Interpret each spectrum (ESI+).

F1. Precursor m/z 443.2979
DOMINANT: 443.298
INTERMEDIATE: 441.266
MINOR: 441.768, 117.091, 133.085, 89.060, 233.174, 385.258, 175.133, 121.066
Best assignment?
The ion is C22H44NaO7+. Another ion of the same compound would help confirm this. Observed at 6.4 min.

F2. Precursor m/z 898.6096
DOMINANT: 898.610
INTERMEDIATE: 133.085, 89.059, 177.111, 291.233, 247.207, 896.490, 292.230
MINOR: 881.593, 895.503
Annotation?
Assigned ions: 177.111 C8H17O4+, 133.085 C6H13O3+, 89.059 C4H9O2+. Ion formula probably C45H88NO16+. Observed at 6.4 min.

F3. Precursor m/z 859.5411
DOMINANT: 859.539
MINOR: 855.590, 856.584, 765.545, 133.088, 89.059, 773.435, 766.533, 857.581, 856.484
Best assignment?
Ion formula probably C43H80NaO15+. A better scan would help confirm this. Observed at 6.4 min.

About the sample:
Source: Homo sapiens
Acquired on: maXis impact HD
Material: stool (fecal swab)
Method: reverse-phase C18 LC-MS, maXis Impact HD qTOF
Extract: 90% ethanol-water
Study: American Gut Phase 1 - Metabolomics
